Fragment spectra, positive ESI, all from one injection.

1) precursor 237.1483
(53.039 | 18) "C4H5+"|(55.054 | 21) "C4H7+"|(67.054 | 18) "C5H7+"|(69.070 | 19) "C5H9+"|(79.054 | 16) "C6H7+"|(81.070 | 17) "C6H9+"|(93.070 | 20) "C7H9+"|(95.049 | 40) "C6H7O+"|(118.065 | 230)|(125.060 | 38) "C7H9O2+"|(153.055 | 125) "C8H9O3+"|(165.055 | 18) "C9H9O3+"|(166.062 | 71) "C9H10O3+•"|(237.149 | 999) "C14H21O3+ precursor"
Best ion formula, uncertain: C14H21O3+. (p = 0.83). It comes off at 5.3 min.
Candidates for C14H20O3 [M+H]+, with the chance of each: 4-hydroxy-6-(non-8-en-1-yl)-pyran-2-one, C=CCCCCCCCc1cc(O)cc(=O)o1 0.10; something else 0.90

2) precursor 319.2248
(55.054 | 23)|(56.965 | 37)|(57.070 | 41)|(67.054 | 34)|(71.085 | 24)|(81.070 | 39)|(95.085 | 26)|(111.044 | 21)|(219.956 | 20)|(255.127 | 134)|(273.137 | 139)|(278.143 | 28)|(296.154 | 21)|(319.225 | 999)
The ion is C18H32NaO3+. This ion alone may not settle the call. It comes off at 5.7 min.

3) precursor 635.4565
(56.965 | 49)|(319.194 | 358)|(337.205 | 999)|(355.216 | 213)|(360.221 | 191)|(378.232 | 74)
Candidate ion formulas, none certain: C43H59N2O2+ (93% of fragment height). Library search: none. It comes off at 5.7 min.

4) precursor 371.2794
(55.018 | 413) "C3H3O+"|(55.054 | 372) "C4H7+"|(67.054 | 544) "C5H7+"|(69.070 | 918) "C5H9+"|(81.070 | 970) "C6H9+"|(93.070 | 484) "C7H9+"|(95.086 | 910) "C7H11+"|(107.086 | 349) "C8H11+"|(109.101 | 479) "C8H13+"|(121.101 | 512)|(139.112 | 832) "C9H15O+"|(251.237 | 313) "C17H31O+"|(279.232 | 999) "C18H31O2+"|(353.269 | 548) "C21H37O4+"
The ion is C21H39O5+. (p = 0.99). It comes off at 5.7 min.

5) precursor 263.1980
(67.054 | 81) "C5H7+"|(81.070 | 117) "C6H9+"|(93.070 | 68) "C7H9+"|(95.086 | 118) "C7H11+"|(107.085 | 55) "C8H11+"|(109.101 | 75) "C8H13+"|(121.101 | 60)|(133.101 | 42) "C10H13+"|(147.117 | 36)|(161.132 | 39) "C12H17+"|(199.064 | 84)|(217.075 | 132)|(245.227 | 56)|(263.198 | 999) "C15H28NaO2+ precursor"
The ion is C15H28NaO2+. This ion alone may not settle the call. (p = 0.97). It comes off at 5.7 min.

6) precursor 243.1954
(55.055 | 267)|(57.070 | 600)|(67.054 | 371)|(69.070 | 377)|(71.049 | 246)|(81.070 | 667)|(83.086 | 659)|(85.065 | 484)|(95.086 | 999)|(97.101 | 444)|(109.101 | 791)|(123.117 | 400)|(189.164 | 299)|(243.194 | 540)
Precursor loses 3 H2O to 189.164. By mass alone: 123.117 C9H15+, 109.101 C8H13+, 97.101 C7H13+, 95.086 C7H11+, 85.065 C5H9O+, 83.086 C6H11+, 81.070 C6H9+, 71.049 C4H7O+, 69.070 C5H9+, 67.054 C5H7+, 57.070 C4H9+, 55.055 C4H7+. No confident formula. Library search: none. It comes off at 5.7 min.

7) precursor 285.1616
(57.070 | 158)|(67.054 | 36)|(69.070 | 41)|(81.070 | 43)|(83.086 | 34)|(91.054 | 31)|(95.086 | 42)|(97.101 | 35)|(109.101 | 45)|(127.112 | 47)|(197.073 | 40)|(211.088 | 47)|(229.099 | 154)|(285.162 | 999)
Precursor loses C4H8 to 229.099. By mass alone: 127.112 C8H15O+, 109.101 C8H13+, 97.101 C7H13+, 95.086 C7H11+, 91.054 C7H7+, 83.086 C6H11+, 81.070 C6H9+, 69.070 C5H9+, 67.054 C5H7+, 57.070 C4H9+. Commonly read as 91.054 (benzyl or tropylium), though other structures fit. Candidate ion formulas, none certain: C16H26ClO2+ (100% of fragment height). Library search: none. It comes off at 6.2 min.

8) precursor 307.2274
(58.065 | 938)|(67.054 | 160) "C5H7+"|(69.070 | 142) "C5H9+"|(81.070 | 263) "C6H9+"|(93.070 | 146) "C7H9+"|(95.086 | 251) "C7H11+"|(109.065 | 719) "C7H9O+"|(109.101 | 143) "C8H13+"|(121.101 | 113)|(165.128 | 156) "C11H17O+"|(172.953 | 205)|(251.165 | 342) "C15H23O3+"|(289.217 | 192) "C19H29O2+"|(307.228 | 999) "C19H31O3+ precursor"
The ion is C19H31O3+. (p = 1.00). It comes off at 6.3 min.

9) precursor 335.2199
(55.055 | 46) "C4H7+"|(57.070 | 54) "C4H9+"|(67.054 | 89) "C5H7+"|(69.070 | 120) "C5H9+"|(81.070 | 135) "C6H9+"|(83.086 | 59) "C6H11+"|(93.070 | 52) "C7H9+"|(95.086 | 190) "C7H11+"|(107.085 | 45) "C8H11+"|(109.101 | 75) "C8H13+"|(121.101 | 55)|(123.117 | 54) "C9H15+"|(317.249 | 59)|(335.220 | 999) "C18H32NaO4+ precursor"
Likely formula C18H32O4 ([M+Na]+, ion C18H32NaO4+). (p = 0.73). It comes off at 6.5 min.

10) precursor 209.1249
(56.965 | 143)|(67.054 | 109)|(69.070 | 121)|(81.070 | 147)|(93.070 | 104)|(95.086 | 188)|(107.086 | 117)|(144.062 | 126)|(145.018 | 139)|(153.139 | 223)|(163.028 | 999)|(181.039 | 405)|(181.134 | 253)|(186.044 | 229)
By mass alone: 153.139 C9H17N2+, 95.086 C7H11+, 81.070 C6H9+, 69.070 C5H9+, 67.054 C5H7+. No confident formula. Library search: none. It comes off at 6.5 min.

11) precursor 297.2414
(55.055 | 49) "C4H7+"|(57.070 | 54) "C4H9+"|(67.054 | 64) "C5H7+"|(69.070 | 92) "C5H9+"|(81.070 | 107) "C6H9+"|(83.086 | 51) "C6H11+"|(93.070 | 54) "C7H9+"|(95.086 | 104) "C7H11+"|(107.086 | 43) "C8H11+"|(109.101 | 67) "C8H13+"|(121.102 | 45)|(123.117 | 40) "C9H15+"|(279.232 | 60) "C18H31O2+"|(297.241 | 999) "C18H33O3+ precursor"
Tentatively the lipid FA 18:1;O2 (C18H34O4, [M+H-H2O]+). (p = 0.53). It comes off at 6.8 min.

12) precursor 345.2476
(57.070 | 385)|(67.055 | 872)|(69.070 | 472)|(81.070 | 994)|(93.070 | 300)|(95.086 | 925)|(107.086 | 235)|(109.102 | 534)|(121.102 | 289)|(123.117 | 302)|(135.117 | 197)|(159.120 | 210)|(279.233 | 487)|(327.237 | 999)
Precursor loses H2O to 327.237. By mass alone: 135.117 C10H15+, 123.117 C9H15+, 109.102 C8H13+, 107.086 C8H11+, 95.086 C7H11+, 93.070 C7H9+, 81.070 C6H9+, 69.070 C5H9+, 67.055 C5H7+, 57.070 C4H9+. No confident formula. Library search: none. It comes off at 7.2 min.

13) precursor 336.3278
(55.055 | 486) "C4H7+"|(57.070 | 276) "C4H9+"|(67.055 | 583) "C5H7+"|(69.070 | 806) "C5H9+"|(81.070 | 973) "C6H9+"|(83.086 | 620) "C6H11+"|(93.070 | 225) "C7H9+"|(95.086 | 999) "C7H11+"|(97.102 | 484) "C7H13+"|(109.102 | 582) "C8H13+"|(121.102 | 298)|(123.117 | 255) "C9H15+"|(301.290 | 301) "C22H37+"|(319.301 | 473) "C22H39O+"
Tentatively the lipid FA 22:2 amide (C22H41NO, [M+H]+). (p = 0.61). It comes off at 7.2 min.

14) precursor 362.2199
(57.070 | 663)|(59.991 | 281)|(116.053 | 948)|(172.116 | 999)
By mass alone: 57.070 C4H9+. Candidate ion formulas, none certain: C18H36NO2S2+ (97% of fragment height). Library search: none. It comes off at 7.4 min.

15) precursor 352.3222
(55.055 | 273) "C4H7+"|(67.055 | 701) "C5H7+"|(69.070 | 485) "C5H9+"|(81.070 | 999) "C6H9+"|(83.086 | 558) "C6H11+"|(93.070 | 236) "C7H9+"|(95.086 | 923) "C7H11+"|(97.102 | 295) "C7H13+"|(107.086 | 253) "C8H11+"|(109.101 | 559) "C8H13+"|(121.101 | 252)|(123.117 | 310) "C9H15+"|(317.285 | 241) "C22H37O+"|(335.296 | 949) "C22H39O2+"
Likely formula C22H38O2 ([M+NH4]+, ion C22H42NO2+). (p = 0.90). It comes off at 7.5 min.

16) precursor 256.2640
(57.070 | 105) "C4H9+"|(67.977 | 45)|(69.070 | 37) "C5H9+"|(71.086 | 39) "C5H11+"|(74.060 | 35) "C3H8NO+"|(81.070 | 29) "C6H9+"|(83.086 | 28) "C6H11+"|(88.076 | 109) "C4H10NO+"|(89.060 | 122)|(95.086 | 24) "C7H11+"|(102.092 | 62) "C5H12NO+"|(133.086 | 74)|(239.149 | 53)|(256.264 | 999) "C16H34NO+ precursor"
The ion is C16H34NO+. (p = 1.00). It comes off at 7.8 min.

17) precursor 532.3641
(94.065 | 93) "C6H8N+"|(202.123 | 187) "C13H16NO+"|(328.228 | 304) "C21H30NO2+"|(354.208 | 628)|(356.224 | 120) "C22H30NO3+"|(390.229 | 104) "C22H32NO5+"|(450.338 | 146) "C30H44NO2+"|(468.349 | 242) "C30H46NO3+"|(470.364 | 140) "C30H48NO3+"|(478.333 | 319) "C31H44NO3+"|(486.359 | 286) "C30H48NO4+"|(496.343 | 999) "C31H46NO4+"|(514.354 | 984) "C31H48NO5+"|(532.365 | 442) "C31H50NO6+ precursor"
Best ion formula, uncertain: C31H50NO6+. (p = 0.51). It comes off at 7.9 min.

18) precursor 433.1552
(57.070 | 312) "C4H9+"|(67.055 | 358) "C5H7+"|(69.070 | 364) "C5H9+"|(71.086 | 316) "C5H11+"|(81.070 | 602) "C6H9+"|(83.086 | 287) "C6H11+"|(93.070 | 240) "C7H9+"|(95.086 | 700) "C7H11+"|(107.086 | 259) "C8H11+"|(109.101 | 361) "C8H13+"|(119.086 | 339) "C9H11+"|(121.101 | 258)|(135.117 | 249) "C10H15+"|(433.157 | 999) "C24H27NaO4P+ precursor"
[M+Na]+ of C24H27O4P; a weak lead is Trixylyl phosphate, Cc1cc(C)cc(OP(=O)(Oc2ccc(C)cc2C)Oc2cccc(C)c2C)c1 or something close to it. This ion alone may not settle the call. (p = 0.50). It comes off at 7.9 min.

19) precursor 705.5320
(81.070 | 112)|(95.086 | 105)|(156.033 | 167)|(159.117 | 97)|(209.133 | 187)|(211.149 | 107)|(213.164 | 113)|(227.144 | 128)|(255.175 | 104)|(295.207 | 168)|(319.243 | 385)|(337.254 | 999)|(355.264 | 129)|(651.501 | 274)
Precursor loses 3 H2O to 651.501. Candidate ion formulas, none certain: C42H73O8+ (95% of fragment height). If right, neutral C42H72O8, [M+H]+. If C42H73O8+: assigned ions: 651.501 C42H67O5+, 355.264 C24H35O2+, 337.254 C24H33O+, 319.243 C24H31+, 295.207 C21H27O+, 255.175 C18H23O+, 227.144 C16H19O+, 213.164 C16H21+, 211.149 C16H19+, 209.133 C16H17+, 159.117 C12H15+, 95.086 C7H11+, 81.070 C6H9+. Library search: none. It comes off at 8.1 min.

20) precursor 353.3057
(55.055 | 309) "C4H7+"|(57.070 | 320) "C4H9+"|(67.054 | 487) "C5H7+"|(69.070 | 508) "C5H9+"|(71.086 | 177) "C5H11+"|(81.070 | 749) "C6H9+"|(83.086 | 303) "C6H11+"|(93.070 | 222) "C7H9+"|(95.086 | 999) "C7H11+"|(97.101 | 280) "C7H13+"|(109.101 | 450) "C8H13+"|(121.101 | 217)|(123.117 | 257) "C9H15+"|(335.295 | 348) "C22H39O2+"
Probably MG 19:1, C22H42O4, as [M+H-H2O]+. (p = 0.84). It comes off at 8.3 min.

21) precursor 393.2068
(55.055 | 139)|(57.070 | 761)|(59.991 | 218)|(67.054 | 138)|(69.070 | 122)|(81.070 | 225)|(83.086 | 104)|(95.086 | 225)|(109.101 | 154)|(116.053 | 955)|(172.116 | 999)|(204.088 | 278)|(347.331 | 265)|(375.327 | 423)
By mass alone: 109.101 C8H13+, 95.086 C7H11+, 83.086 C6H11+, 81.070 C6H9+, 69.070 C5H9+, 67.054 C5H7+, 57.070 C4H9+, 55.055 C4H7+. No confident formula. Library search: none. It comes off at 8.5 min.

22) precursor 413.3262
(67.054 | 415) "C5H7+"|(69.070 | 341) "C5H9+"|(81.070 | 605) "C6H9+"|(83.086 | 315) "C6H11+"|(93.070 | 296) "C7H9+"|(95.086 | 802) "C7H11+"|(109.101 | 407) "C8H13+"|(111.044 | 582) "C6H7O2+"|(121.101 | 301)|(293.284 | 298) "C20H37O+"|(321.279 | 431) "C21H37O2+"|(331.263 | 419) "C22H35O2+"|(349.274 | 999) "C22H37O3+"|(367.284 | 328) "C22H39O4+"
Likely formula C24H44O5 ([M+H]+, ion C24H45O5+). (p = 0.88). It comes off at 8.8 min.
Candidates for C24H44O5 [M+H]+, with the chance of each: CCCCCCCCCCCCCCCCC1(OC)C=CC(CC(=O)OC)OO1 0.28; something else 0.72

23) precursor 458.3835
(67.054 | 157) "C5H7+"|(69.070 | 137) "C5H9+"|(81.070 | 240) "C6H9+"|(83.085 | 140) "C6H11+"|(93.070 | 123) "C7H9+"|(95.086 | 332) "C7H11+"|(109.101 | 191) "C8H13+"|(120.081 | 380)|(121.101 | 134)|(123.117 | 118) "C9H15+"|(349.311 | 127) "C23H41O2+"|(359.295 | 326) "C24H39O2+"|(377.305 | 999) "C24H41O3+"|(395.316 | 226) "C24H43O4+"
Best ion formula, uncertain: C26H52NO5+. This ion alone may not settle the call. (p = 0.80). It comes off at 9.3 min.

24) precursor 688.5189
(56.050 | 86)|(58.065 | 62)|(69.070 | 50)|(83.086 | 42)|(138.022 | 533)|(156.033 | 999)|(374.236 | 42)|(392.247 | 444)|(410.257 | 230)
By mass alone: 69.070 C5H9+, 58.065 C3H8N+, 56.050 C3H6N+. Candidate ion formulas, none certain: C38H74NO7S+ (100% of fragment height). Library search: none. It comes off at 9.3 min.

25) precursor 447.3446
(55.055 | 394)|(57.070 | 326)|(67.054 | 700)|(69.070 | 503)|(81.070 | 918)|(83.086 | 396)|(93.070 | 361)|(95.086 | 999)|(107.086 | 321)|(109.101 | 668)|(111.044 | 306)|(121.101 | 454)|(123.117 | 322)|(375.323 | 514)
By mass alone: 123.117 C9H15+, 111.044 C6H7O2+, 109.101 C8H13+, 107.086 C8H11+, 95.086 C7H11+, 93.070 C7H9+, 83.086 C6H11+, 81.070 C6H9+, 69.070 C5H9+, 67.054 C5H7+, 57.070 C4H9+, 55.055 C4H7+. Candidate ion formulas, none certain: C23H47N2O6+ (100% of fragment height). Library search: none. It comes off at 9.4 min.

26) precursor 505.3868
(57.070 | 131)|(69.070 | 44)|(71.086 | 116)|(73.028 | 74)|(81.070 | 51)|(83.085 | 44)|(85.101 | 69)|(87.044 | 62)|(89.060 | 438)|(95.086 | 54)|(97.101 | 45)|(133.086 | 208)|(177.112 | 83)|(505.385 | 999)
By mass alone: 97.101 C7H13+, 95.086 C7H11+, 89.060 C4H9O2+, 87.044 C4H7O2+, 85.101 C6H13+, 83.085 C6H11+, 81.070 C6H9+, 73.028 C3H5O2+, 71.086 C5H11+, 69.070 C5H9+, 57.070 C4H9+. Commonly read as 89.060 (polyethylene glycol unit), though other structures fit. No confident formula. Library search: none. It comes off at 9.4 min.

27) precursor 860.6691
(69.070 | 47) "C5H9+"|(71.086 | 270) "C5H11+"|(73.065 | 103) "C4H9O+"|(83.086 | 51) "C6H11+"|(85.101 | 194) "C6H13+"|(87.044 | 130) "C4H7O2+"|(89.060 | 999) "C4H9O2+"|(97.101 | 74) "C7H13+"|(117.091 | 86) "C6H13O2+"|(130.086 | 55)|(133.086 | 464) "C6H13O3+"|(177.112 | 125) "C8H17O4+"
[M+NH4]+ of C44H90O14; a weak lead is CCCCCCCCCCCCCCCCCCOCCOCCOCCOCCOCCOCCOCCOCCOCCOCCOCCOCCOCCO or something close to it. (p = 0.51). It comes off at 9.5 min.
Candidates for C44H90O14 [M+NH4]+, with the chance of each: CCCCCCCCCCCCCCCCCCOCCOCCOCCOCCOCCOCCOCCOCCOCCOCCOCCOCCOCCO 0.51; something else 0.49

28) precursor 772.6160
(57.070 | 294) "C4H9+"|(69.070 | 45) "C5H9+"|(71.086 | 291) "C5H11+"|(73.065 | 103) "C4H9O+"|(83.086 | 53) "C6H11+"|(85.101 | 209) "C6H13+"|(87.044 | 90) "C4H7O2+"|(89.060 | 999) "C4H9O2+"|(97.101 | 70) "C7H13+"|(117.091 | 69) "C6H13O2+"|(130.086 | 42)|(133.086 | 449) "C6H13O3+"|(177.112 | 140) "C8H17O4+"
[M+NH4]+ of C40H82O12; a weak lead is CCCCCCCCCCCCCCCCCCOCCOCCOCCOCCOCCOCCOCCOCCOCCOCCOCCO or something close to it. Likely class: Organooxygen compounds. (p = 0.59). It comes off at 9.5 min.
Candidates for C40H82O12 [M+NH4]+, with the chance of each: CCCCCCCCCCCCCCCCCCOCCOCCOCCOCCOCCOCCOCCOCCOCCOCCOCCO 0.59; something else 0.41

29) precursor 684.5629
(57.070 | 290) "C4H9+"|(69.070 | 43) "C5H9+"|(71.086 | 293) "C5H11+"|(73.065 | 91) "C4H9O+"|(83.086 | 54) "C6H11+"|(85.101 | 199) "C6H13+"|(87.044 | 70) "C4H7O2+"|(89.060 | 999)|(97.101 | 70) "C7H13+"|(111.117 | 44) "C8H15+"|(117.091 | 49) "C6H13O2+"|(130.086 | 53)|(133.086 | 454)|(177.112 | 137)
[M+NH4]+ of C36H74O10; a weak lead is CCCCCCCCCCCCCCCCCCOCCOCCOCCOCCOCCOCCOCCOCCOCCO or something close to it. (p = 0.56). It comes off at 9.6 min.
Candidates for C36H74O10 [M+NH4]+, with the chance of each: CCCCCCCCCCCCCCCCCCOCCOCCOCCOCCOCCOCCOCCOCCOCCO 0.56; something else 0.44

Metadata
Sample origin: Labrenzia alba
Mass spectrometer: Q Exactive Plus
Preparation in this study: Bacterial cultures extracted with ethyl acetate; Q Exactive Plus, electrospray positive mode.
Run details: material: bacterial culture extract from marine coral isolate; method: Q Exactive Plus, positive ESI; extract: ethyl acetate
Title: 18 Bacterial Strains 03092020
Tags: marine, bacteria
